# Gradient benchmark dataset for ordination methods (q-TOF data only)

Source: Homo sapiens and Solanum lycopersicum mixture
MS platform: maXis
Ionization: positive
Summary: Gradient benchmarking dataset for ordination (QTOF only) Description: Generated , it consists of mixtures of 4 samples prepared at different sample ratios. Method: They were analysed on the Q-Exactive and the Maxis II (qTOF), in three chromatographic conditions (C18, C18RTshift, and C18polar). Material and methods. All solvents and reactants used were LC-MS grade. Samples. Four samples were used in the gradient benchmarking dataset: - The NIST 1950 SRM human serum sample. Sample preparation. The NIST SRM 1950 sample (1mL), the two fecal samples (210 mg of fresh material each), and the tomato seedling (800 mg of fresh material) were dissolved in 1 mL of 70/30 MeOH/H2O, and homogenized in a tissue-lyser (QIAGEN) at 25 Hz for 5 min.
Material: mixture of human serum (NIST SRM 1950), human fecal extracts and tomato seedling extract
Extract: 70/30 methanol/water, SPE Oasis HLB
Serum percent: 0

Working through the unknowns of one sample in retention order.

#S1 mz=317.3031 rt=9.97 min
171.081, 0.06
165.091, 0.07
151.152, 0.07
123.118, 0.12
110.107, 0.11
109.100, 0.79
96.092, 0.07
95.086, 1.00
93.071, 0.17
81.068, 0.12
Tentative composition C19H41O3+. This ion alone may not settle the call. (p = 0.71).
Fragment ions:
- 109.100: C8H13+
- 95.086: C7H11+

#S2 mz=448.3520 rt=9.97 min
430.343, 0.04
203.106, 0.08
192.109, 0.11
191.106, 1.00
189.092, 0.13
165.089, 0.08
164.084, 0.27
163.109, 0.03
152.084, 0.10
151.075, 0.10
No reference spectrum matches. Candidate ion formulas, none certain: C24H51NO4P+ 0.29. Small ions: 151.075 C9H11O2+.

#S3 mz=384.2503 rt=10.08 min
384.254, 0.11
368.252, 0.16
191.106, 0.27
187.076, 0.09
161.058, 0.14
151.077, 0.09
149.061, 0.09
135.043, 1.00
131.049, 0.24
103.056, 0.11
Composition C24H34NO3+; not identified further. This scan alone may not settle the call. (p = 0.97).
Fragment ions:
- 191.106: C12H15O2+
- 135.043: C8H7O2+
- 131.049: C9H7O+

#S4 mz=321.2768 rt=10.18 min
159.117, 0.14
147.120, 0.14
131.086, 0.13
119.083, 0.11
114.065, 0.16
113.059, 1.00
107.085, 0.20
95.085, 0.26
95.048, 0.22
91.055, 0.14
Tentative composition C21H37O2+. This scan alone may not settle the call. (p = 0.88).
Fragment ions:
- 159.117: C12H15+
- 131.086: C10H11+
- 113.059: C6H9O2+
- 107.085: C8H11+
- 95.085: C7H11+
- 91.055: C7H7+
Chance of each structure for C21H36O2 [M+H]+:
- pregnanediol, CC(O)C1CCC2C3CCC4CC(O)CCC4(C)C3CCC12C: 0.23
- bolasterone m, CC1CC2CC(O)CCC2(C)C2CCC3(C)C(CCC3(C)O)C12: 0.03
- none of these: 0.74

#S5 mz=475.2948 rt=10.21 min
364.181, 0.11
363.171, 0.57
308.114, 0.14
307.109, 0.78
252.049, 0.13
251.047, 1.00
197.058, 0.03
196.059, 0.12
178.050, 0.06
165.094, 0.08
Ion C28H44O4P+, likely [M+H]+ of C28H43O4P; structure open.

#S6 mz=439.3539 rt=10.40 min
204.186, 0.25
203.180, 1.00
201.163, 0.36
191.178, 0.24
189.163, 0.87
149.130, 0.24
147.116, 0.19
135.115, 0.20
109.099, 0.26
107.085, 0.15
Composition C30H47O2+; not identified further. This scan alone may not settle the call. (p = 0.98).
Fragment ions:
- 203.180: C15H23+
- 201.163: C15H21+
- 191.178: C14H23+
- 189.163: C14H21+
- 147.116: C11H15+
- 107.085: C8H11+

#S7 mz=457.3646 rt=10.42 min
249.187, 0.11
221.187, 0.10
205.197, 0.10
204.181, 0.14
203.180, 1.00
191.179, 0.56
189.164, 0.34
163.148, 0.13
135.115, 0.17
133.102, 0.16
[M+H]+ of C30H48O3; a weak lead is Oleanolic acid, CC1(C)CCC2(C(=O)O)CCC3(C)C(=CCC4C5(C)CCC(O)C(C)(C)C5CCC43C)C2C1 or something close to it. Likely class: Prenol lipids. (p = 0.67).
Fragment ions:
- 203.180: C15H23+
- 191.179: C14H23+
- 189.164: C14H21+
- 163.148: C12H19+
- 133.102: C10H13+
Chance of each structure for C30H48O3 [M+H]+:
- Oleanolic acid, CC1(C)CCC2(C(=O)O)CCC3(C)C(=CCC4C5(C)CCC(O)C(C)(C)C5CCC43C)C2C1: 0.10
- Ursolic acid, CC1CCC2(C(=O)O)CCC3(C)C(=CCC4C5(C)CCC(O)C(C)(C)C5CCC43C)C2C1C: 0.10
- Katonic acid, CC1(C(=O)O)CCC2(C)CCC3(C)C(=CCC4C5(C)CCC(O)C(C)(C)C5CCC43C)C2C1: 0.07
- Ursolic acid (Malol), CC1CC(C(=O)O)C2CCC3(C)C(=CCC4C5(C)CCC(O)C(C)(C)C5CCC43C)C2C1C: 0.05
- Oleanolic Acid (Caryophyllin), CC1(C)CC(C(=O)O)C2CCC3(C)C(=CCC4C5(C)CCC(O)C(C)(C)C5CCC43C)C2C1: 0.05
- none of these: 0.63

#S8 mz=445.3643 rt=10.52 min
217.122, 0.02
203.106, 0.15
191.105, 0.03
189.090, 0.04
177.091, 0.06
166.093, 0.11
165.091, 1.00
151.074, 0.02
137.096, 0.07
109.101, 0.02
Ion C29H49O3+, likely [M+H]+ of C29H48O3; structure open. (p = 0.89).
Fragment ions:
- 203.106: C13H15O2+
- 189.090: C12H13O2+
- 177.091: C11H13O2+
- 165.091: C10H13O2+
- 137.096: C9H13O+
Chance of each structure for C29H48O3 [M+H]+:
- Cc1c(C)c2c(c(C)c1O)CCC(C)(CCCC(C)CCCC(C)CCCC(C)C=O)O2 (in silico): 0.09
- Cc1c(C)c2c(c(C)c1O)CCC(C)(CCCC(C)CCCC(C)CCCC1(C)CO1)O2 (in silico): 0.04
- Cc1c(C)c2c(c(C)c1O)CC(=O)C(C)(CCCC(C)CCCC(C)CCCC(C)C)O2: 0.03
- none of these: 0.84

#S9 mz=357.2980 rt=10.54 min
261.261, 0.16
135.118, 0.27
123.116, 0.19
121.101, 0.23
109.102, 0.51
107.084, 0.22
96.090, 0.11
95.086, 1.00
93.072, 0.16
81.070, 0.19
Ion C21H41O4+, likely [M+H]+ of C21H40O4; structure open. This scan alone may not settle the call. (p = 0.80).
Fragment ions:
- 123.116: C9H15+
- 121.101: C9H13+
- 109.102: C8H13+
- 95.086: C7H11+
- 81.070: C6H9+

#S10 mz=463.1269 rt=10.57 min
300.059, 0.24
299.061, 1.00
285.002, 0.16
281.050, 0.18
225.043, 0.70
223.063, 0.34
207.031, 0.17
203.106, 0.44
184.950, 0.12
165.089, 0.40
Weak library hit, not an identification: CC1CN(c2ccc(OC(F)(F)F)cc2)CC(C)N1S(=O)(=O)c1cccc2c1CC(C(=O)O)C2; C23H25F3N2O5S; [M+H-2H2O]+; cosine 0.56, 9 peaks. No confident formula.

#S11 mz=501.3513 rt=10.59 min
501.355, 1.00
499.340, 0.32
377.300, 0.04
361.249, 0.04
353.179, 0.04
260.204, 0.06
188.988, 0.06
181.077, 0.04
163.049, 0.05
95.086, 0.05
Tentative composition C29H50NaO5+. This scan alone may not settle the call.

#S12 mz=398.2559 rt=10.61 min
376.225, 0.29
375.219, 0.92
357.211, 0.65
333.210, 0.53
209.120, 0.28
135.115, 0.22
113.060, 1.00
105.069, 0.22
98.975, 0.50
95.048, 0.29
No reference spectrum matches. No confident formula. Small ions: 113.060 C6H9O2+, 105.069 C8H9+.

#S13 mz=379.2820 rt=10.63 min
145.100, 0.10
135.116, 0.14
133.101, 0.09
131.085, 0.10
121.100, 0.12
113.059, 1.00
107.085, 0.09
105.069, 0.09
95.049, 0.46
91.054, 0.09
Ion C23H39O4+, likely [M+H]+ of C23H38O4; structure open. (p = 0.71).
Fragment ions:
- 145.100: C11H13+
- 135.116: C10H15+
- 133.101: C10H13+
- 131.085: C10H11+
- 121.100: C9H13+
- 113.059: C6H9O2+
- 107.085: C8H11+
- 105.069: C8H9+
- 95.049: C6H7O+
- 91.054: C7H7+
Chance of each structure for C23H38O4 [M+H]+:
- Persenone A, CCCCCC=CCC=CCCCCCC=CC(=O)CC(O)COC(C)=O: 0.49
- none of these: 0.51

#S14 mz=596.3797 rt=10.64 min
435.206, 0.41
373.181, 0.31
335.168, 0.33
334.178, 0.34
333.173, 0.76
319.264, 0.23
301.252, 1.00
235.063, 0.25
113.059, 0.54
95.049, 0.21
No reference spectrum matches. No confident formula. Small ions: 113.059 C6H9O2+, 95.049 C6H7O+.

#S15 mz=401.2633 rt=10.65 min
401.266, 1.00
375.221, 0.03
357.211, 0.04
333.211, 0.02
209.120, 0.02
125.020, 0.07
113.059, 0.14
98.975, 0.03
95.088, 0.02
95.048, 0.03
Tentative composition C23H38NaO4+. This scan alone may not settle the call. (p = 0.83).
Fragment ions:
- 401.266: C23H38NaO4+ precursor
- 125.020: C4H6NaO3+
- 113.059: C6H9O2+
- 95.048: C6H7O+

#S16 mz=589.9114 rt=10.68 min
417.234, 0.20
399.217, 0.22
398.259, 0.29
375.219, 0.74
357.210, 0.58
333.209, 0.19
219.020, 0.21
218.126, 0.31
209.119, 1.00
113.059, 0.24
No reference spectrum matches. No confident formula.

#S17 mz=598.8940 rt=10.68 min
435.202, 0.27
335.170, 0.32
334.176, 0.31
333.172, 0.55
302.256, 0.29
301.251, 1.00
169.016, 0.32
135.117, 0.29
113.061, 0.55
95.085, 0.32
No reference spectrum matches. No confident formula. Small ions: 135.117 C10H15+, 95.085 C7H11+.

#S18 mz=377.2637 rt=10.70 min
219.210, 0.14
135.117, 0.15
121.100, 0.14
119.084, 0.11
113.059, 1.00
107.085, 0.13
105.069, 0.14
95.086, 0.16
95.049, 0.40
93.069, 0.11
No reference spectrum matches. No confident formula. Small ions: 135.117 C10H15+, 113.059 C6H9O2+, 107.085 C8H11+, 105.069 C8H9+, 95.049 C6H7O+.

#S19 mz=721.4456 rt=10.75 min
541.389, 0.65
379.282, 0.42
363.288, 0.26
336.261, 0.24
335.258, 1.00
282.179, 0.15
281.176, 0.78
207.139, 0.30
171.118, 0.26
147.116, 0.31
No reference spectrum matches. No confident formula. Small ions: 147.116 C11H15+.

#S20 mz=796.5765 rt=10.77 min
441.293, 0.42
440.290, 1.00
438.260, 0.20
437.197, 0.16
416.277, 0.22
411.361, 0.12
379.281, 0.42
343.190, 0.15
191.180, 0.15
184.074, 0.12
Tentative composition C45H83NO8P+.
Fragment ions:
- 440.290: C24H43NO4P+
- 438.260: C20H41NO7P+
- 416.277: C18H43NO7P+
- 411.361: C29H47O+
- 343.190: C21H27O4+
- 191.180: C14H23+

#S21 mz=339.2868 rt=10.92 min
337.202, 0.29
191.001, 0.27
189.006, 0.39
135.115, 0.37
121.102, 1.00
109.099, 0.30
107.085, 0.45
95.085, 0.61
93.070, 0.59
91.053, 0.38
Composition C21H39O3+; not identified further. This ion alone may not settle the call. Much of the strong signal is not assigned to this ion.

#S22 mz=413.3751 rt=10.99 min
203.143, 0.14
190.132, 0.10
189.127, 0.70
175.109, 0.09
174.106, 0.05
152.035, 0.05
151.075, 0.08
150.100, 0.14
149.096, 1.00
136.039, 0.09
[M+H-H2O]+ of C29H50O2; probably alpha-Tocopherol, Cc1c(C)c2c(c(C)c1O)CCC(C)(CCCC(C)CCCC(C)CCCC(C)C)O2 or a near isomer. This scan alone may not settle the call. (p = 0.87).
Fragment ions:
- 203.143: C14H19O+
- 189.127: C13H17O+
- 149.096: C10H13O+
Chance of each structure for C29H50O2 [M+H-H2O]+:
- alpha-Tocopherol, Cc1c(C)c2c(c(C)c1O)CCC(C)(CCCC(C)CCCC(C)CCCC(C)C)O2: 0.87
- none of these: 0.13

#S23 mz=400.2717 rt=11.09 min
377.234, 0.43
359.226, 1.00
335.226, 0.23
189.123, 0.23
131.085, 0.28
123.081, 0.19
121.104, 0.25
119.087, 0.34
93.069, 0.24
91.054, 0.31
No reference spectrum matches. No confident formula. Small ions: 131.085 C10H11+, 123.081 C8H11O+, 91.054 C7H7+. Possible markers: 91.054 (benzyl or tropylium).

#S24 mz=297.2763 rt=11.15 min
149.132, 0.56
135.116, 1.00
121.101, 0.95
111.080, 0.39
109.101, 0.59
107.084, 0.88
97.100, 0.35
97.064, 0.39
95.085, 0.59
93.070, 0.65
Ion C19H37O2+, likely [M+H]+ of C19H36O2; structure open. (p = 0.82).
Fragment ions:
- 149.132: C11H17+
- 135.116: C10H15+
- 121.101: C9H13+
- 111.080: C7H11O+
- 109.101: C8H13+
- 107.084: C8H11+
- 97.100: C7H13+
- 97.064: C6H9O+
- 95.085: C7H11+
- 93.070: C7H9+

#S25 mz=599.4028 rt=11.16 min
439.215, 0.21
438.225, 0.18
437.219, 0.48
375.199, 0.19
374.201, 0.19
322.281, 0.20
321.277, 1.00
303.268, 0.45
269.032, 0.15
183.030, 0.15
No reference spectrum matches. No confident formula.

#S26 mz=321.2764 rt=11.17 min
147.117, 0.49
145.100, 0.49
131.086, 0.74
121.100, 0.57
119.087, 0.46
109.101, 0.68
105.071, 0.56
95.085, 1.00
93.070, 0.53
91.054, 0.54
Ion C21H37O2+, likely [M+H]+ of C21H36O2; structure open. (p = 0.88).
Fragment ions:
- 147.117: C11H15+
- 145.100: C11H13+
- 131.086: C10H11+
- 121.100: C9H13+
- 109.101: C8H13+
- 95.085: C7H11+
- 93.070: C7H9+
- 91.054: C7H7+
Chance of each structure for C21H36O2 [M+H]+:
- pregnanediol, CC(O)C1CCC2C3CCC4CC(O)CCC4(C)C3CCC12C: 0.10
- bolasterone m, CC1CC2CC(O)CCC2(C)C2CCC3(C)C(CCC3(C)O)C12: 0.06
- CC12CCCC(CO)C1CCC1C2CCC2(C)C1CCC2(C)O: 0.04
- none of these: 0.80

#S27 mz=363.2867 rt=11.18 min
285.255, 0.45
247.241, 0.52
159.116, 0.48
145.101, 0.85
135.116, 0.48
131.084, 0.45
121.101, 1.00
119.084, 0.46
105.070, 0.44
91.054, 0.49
Tentative composition C23H39O3+. (p = 0.69).
Fragment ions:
- 247.241: C18H31+
- 159.116: C12H15+
- 145.101: C11H13+
- 135.116: C10H15+
- 121.101: C9H13+
- 105.070: C8H9+
- 91.054: C7H7+

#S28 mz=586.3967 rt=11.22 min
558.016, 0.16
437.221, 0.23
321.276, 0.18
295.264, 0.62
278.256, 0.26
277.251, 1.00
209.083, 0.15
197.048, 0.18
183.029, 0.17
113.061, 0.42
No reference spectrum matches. No confident formula.

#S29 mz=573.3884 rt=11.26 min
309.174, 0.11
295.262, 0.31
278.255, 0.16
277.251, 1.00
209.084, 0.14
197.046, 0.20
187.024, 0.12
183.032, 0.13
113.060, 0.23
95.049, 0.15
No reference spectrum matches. No confident formula. Small ions: 113.060 C6H9O2+, 95.049 C6H7O+.

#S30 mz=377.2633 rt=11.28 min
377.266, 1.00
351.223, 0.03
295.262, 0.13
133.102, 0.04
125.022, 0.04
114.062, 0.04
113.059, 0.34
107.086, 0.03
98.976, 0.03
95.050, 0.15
Ion C21H38NaO4+, likely [M+Na]+ of C21H38O4; structure open. This scan alone may not settle the call. (p = 0.87).
Fragment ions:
- 377.266: C21H38NaO4+ precursor
- 295.262: C19H35O2+ (C2H3NaO2 lost)
- 125.022: C4H6NaO3+
- 113.059: C6H9O2+
- 107.086: C8H11+
- 95.050: C6H7O+

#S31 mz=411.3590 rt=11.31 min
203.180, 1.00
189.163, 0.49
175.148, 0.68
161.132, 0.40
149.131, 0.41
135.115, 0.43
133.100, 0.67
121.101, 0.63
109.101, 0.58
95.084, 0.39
Ion C29H47O+, likely [M+H]+ of C29H46O; structure open. (p = 0.83).
Fragment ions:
- 203.180: C15H23+
- 189.163: C14H21+
- 175.148: C13H19+
- 161.132: C12H17+
- 149.131: C11H17+
- 135.115: C10H15+
- 133.100: C10H13+
- 121.101: C9H13+
- 109.101: C8H13+
- 95.084: C7H11+
Chance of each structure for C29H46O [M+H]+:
- CC1(C)CCC2CCC3(C)C(=CCC4C5(C)CCC(=O)C(C)(C)C5CCC43C)C2C1: 0.26
- CC1CCC2(C)CCC3(C)C(=CCC4C5(C)CCC(=O)C(C)C5CCC43C)C2C1C: 0.03
- none of these: 0.71

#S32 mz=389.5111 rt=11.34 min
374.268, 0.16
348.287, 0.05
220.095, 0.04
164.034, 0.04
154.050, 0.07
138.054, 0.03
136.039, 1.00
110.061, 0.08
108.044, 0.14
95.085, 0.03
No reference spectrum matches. No confident formula. Small ions: 154.050 C7H8NO3+, 108.044 C6H6NO+.

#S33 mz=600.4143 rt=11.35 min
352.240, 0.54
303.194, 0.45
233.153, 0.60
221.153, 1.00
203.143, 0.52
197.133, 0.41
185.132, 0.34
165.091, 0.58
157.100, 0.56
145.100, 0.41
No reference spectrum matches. No confident formula. Small ions: 165.091 C10H13O2+, 157.100 C12H13+, 145.100 C11H13+.

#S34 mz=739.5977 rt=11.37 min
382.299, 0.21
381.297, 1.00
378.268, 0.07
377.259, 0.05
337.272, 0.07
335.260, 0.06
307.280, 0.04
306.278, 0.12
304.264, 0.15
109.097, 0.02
Tentative composition C42H84NaO8+. (p = 0.88).
Fragment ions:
- 381.297: C21H42NaO4+
- 337.272: C21H37O3+
